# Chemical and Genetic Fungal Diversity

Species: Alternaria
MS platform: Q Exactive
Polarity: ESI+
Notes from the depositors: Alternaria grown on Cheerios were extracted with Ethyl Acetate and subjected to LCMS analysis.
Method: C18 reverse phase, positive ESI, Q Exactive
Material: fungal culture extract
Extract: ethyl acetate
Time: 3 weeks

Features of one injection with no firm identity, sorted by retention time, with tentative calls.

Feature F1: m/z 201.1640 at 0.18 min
# S >20%
81.0700 [C6H9+ (C9H12 lost)] / 145.1013 [C11H13+ (C4H8 lost)] / 159.1169 [C12H15+ (C3H6 lost)] / 165.0911 / 183.1020 / 201.1640 [C15H21+ (precursor)]
# M 5-20%
57.0702 [C4H9+ (C11H12 lost)] / 79.0543 [C6H7+ (C9H14 lost)] / 93.0700 [C7H9+ (C8H12 lost)] / 95.0856 [C7H11+ (C8H10 lost)] / 105.0700 [C8H9+ (C7H12 lost)] / 109.1013 [C8H13+ (C7H8 lost)] / 119.0856 [C9H11+ (C6H10 lost)] / 137.0962
ID: Ion formula probably C15H21+. Confidence 0.70.

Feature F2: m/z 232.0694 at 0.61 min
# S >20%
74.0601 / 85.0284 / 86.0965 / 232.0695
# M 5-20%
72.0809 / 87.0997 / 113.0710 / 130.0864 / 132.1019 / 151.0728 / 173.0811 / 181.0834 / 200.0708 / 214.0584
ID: The ion is C9H11N3NaO3+. This ion alone may not settle the call.

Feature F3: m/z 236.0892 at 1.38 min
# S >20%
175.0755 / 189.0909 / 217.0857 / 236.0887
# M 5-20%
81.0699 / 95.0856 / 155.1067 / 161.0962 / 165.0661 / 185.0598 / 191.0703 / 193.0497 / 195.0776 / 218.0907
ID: The ion is C10H15NNaO4+. This ion alone may not settle the call. Much of the strong signal is not assigned to this ion.

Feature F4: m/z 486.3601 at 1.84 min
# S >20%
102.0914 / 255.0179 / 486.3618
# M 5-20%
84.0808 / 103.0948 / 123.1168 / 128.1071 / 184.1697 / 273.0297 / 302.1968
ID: Candidate ion formulas, none certain: C27H52NO4S+ 0.09. By mass alone: 128.1071 C7H14NO+, 123.1168 C9H15+, 102.0914 C5H12NO+, 84.0808 C5H10N+.

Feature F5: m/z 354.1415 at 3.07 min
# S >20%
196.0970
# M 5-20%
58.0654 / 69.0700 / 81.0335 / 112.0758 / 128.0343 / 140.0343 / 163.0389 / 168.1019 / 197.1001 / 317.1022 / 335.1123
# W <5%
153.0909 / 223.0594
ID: By mass alone: 140.0343 C6H6NO3+, 128.0343 C5H6NO3+, 112.0758 C6H10NO+, 81.0335 C5H5O+, 69.0700 C5H9+, 58.0654 C3H8N+.

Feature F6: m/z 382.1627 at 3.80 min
# S >20%
154.0499 [C7H8NO3+] / 341.1357 [C18H22NaO5+ (C2H3N lost)]
# M 5-20%
210.1126 [C11H16NO3+ (C9H9NaO2 lost)] / 342.1392
# W <5%
155.0534 / 168.0656 / 211.1156
ID: Ion formula probably C20H25NNaO5+. Confidence 0.71.

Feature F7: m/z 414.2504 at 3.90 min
# S >20%
163.0241 [C5H7O6+] / 173.0962 [C12H13O+] / 211.1085 / 217.1588 [C15H21O+ (C6H15NO6 lost)] / 227.1429 [C16H19O+ (C5H17NO6 lost)] / 245.1535 / 307.1695 / 325.1797 [C21H25O3+ (H11NO4 lost)] / 331.1622 [C15H25NO7+•] / 343.1904 [C21H27O4+ (H9NO3 lost)] / 361.2011 [C21H29O5+ (2 H2O + NH3 lost)] / 373.1716
# M 5-20%
95.0493 [C6H7O+] / 324.1917
ID: Ion formula probably C21H36NO7+. A better scan would help confirm this. Confidence 0.84.

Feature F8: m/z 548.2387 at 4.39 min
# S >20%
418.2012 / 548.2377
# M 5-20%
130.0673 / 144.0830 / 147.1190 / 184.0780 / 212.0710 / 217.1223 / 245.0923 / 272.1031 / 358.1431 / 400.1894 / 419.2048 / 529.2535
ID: Candidate ion formulas, none certain: C30H34N3O7+ 0.11.
